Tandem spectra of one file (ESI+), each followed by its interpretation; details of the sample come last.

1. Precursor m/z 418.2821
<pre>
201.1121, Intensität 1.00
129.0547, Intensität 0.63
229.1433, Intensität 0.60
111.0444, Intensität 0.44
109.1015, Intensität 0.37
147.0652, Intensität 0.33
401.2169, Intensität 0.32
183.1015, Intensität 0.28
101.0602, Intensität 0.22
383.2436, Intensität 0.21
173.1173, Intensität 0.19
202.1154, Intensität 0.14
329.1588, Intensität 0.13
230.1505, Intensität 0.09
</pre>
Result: By mass alone: 129.0547 C6H9O3+, 111.0444 C6H7O2+, 109.1015 C8H13+, 101.0602 C5H9O2+. Ranked ion formulas (unconfirmed): C21H40NO7+ 0.09. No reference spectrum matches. RT 4.7 min.

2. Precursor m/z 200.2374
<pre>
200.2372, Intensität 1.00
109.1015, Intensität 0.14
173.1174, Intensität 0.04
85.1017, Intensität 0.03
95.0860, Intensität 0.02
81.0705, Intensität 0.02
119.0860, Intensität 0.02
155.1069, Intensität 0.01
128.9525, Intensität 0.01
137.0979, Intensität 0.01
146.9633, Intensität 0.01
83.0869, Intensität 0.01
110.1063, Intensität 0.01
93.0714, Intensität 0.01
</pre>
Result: Tentative composition C13H30N+. RT 4.7 min.

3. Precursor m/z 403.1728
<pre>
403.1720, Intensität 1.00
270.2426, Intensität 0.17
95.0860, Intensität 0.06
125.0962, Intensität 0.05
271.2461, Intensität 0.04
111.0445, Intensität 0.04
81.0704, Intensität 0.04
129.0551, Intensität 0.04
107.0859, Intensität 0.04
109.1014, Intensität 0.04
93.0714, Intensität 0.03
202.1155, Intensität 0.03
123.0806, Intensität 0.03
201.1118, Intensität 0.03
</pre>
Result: The ion is C20H28NaO7+. Another ion of the same compound would help confirm this. RT 4.7 min.

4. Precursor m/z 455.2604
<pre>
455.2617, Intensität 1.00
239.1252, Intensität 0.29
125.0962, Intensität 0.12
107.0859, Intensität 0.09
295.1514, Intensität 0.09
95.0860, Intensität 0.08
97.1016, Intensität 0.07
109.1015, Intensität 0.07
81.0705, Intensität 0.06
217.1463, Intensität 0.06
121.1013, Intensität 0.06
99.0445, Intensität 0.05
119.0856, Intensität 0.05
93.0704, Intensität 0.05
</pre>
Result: By mass alone: 121.1013 C9H13+, 119.0856 C9H11+, 109.1015 C8H13+, 107.0859 C8H11+, 99.0445 C5H7O2+, 97.1016 C7H13+, 95.0860 C7H11+, 93.0704 C7H9+, 81.0705 C6H9+. Formula: undetermined. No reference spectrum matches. RT 4.7 min.

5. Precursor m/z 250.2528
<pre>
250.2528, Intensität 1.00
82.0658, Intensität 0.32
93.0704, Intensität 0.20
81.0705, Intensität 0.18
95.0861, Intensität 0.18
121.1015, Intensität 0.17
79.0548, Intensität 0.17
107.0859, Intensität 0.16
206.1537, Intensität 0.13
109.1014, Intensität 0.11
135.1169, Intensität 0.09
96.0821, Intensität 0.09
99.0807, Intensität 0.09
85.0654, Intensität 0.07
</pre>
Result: Tentative composition C17H32N+. Confidence 0.87. RT 4.6 min.
Structure candidates for C17H31N [M+H]+, most likely first: 3-butyl-5-hex-5-enyl-2,3,5,6,7,8-hexahydro-1H-pyrrolizine, C=CCCCCC1CCC2CCC(CCCC)N12: 0.10; 2-hept-6-enyl-6-pent-4-enylpiperidine, C=CCCCCCC1CCCC(CCCC=C)N1: 0.08; other: 0.82
Peaks: 79.0548: C6H7+; 81.0705: C6H9+; 82.0658: C5H8N+; 93.0704: C7H9+; 95.0861: C7H11+; 107.0859: C8H11+; 109.1014: C8H13+; 121.1015: C9H13+; 135.1169: C10H15+; 250.2528: C17H32N+ (precursor)

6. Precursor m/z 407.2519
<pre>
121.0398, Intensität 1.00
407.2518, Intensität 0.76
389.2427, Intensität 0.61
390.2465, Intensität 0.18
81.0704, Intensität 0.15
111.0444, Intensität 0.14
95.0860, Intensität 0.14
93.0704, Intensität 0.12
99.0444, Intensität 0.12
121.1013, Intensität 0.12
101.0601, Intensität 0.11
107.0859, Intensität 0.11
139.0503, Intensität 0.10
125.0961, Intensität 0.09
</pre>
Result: Losses from the precursor: H2O to 389.2427. By mass alone: 139.0503 C6H7N2O2+, 121.1013 C9H13+, 111.0444 C6H7O2+, 107.0859 C8H11+, 101.0601 C5H9O2+, 99.0444 C5H7O2+, 95.0860 C7H11+, 93.0704 C7H9+, 81.0704 C6H9+. Formula: undetermined. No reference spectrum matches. RT 4.6 min.

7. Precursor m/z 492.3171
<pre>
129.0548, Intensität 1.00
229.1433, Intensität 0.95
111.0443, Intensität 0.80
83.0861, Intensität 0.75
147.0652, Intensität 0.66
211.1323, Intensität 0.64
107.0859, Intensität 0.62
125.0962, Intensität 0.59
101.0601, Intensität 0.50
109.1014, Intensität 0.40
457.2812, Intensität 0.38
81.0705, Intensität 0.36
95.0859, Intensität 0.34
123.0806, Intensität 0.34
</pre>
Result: Losses from the precursor: H2O + NH3 to 457.2812. Ranked ion formulas (unconfirmed): C24H46NO9+ 0.75. If right, neutral C24H42O9, [M+NH4]+. Assuming C24H46NO9+: assigned ions: 457.2812 C24H41O8+, 229.1433 C12H21O4+, 211.1323 C12H19O3+, 147.0652 C6H11O4+, 129.0548 C6H9O3+, 111.0443 C6H7O2+, 109.1014 C8H13+, 107.0859 C8H11+, 101.0601 C5H9O2+, 95.0859 C7H11+, 83.0861 C6H11+, 81.0705 C6H9+. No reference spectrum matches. RT 4.7 min.

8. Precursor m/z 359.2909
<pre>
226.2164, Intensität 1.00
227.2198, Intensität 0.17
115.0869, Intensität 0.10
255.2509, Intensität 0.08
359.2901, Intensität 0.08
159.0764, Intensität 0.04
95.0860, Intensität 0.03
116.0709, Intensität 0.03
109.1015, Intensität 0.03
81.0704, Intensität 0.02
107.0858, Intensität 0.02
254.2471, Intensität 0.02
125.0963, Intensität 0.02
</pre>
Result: Tentative composition C19H39N2O4+. Confidence 0.73. RT 4.6 min.
Structure candidates for C19H38N2O4 [M+H]+, most likely first: CCCCCCCCCCCC(=O)NCCN(CCO)C(C)C(=O)O: 0.14; CCCCCCCCCCCC(=O)NCCN(CCO)CCC(=O)O: 0.11; other: 0.75
Peaks: 115.0869: C5H11N2O+; 159.0764: C6H11N2O3+; 226.2164: C14H28NO+; 359.2901: C19H39N2O4+ (precursor)

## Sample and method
Study organism: Homo sapiens
MS platform: Q Exactive
Preparation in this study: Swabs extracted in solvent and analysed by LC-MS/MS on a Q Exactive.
This injection: material: car surface swab; area: driver
Data set: MS Group 3 through 3
Accession: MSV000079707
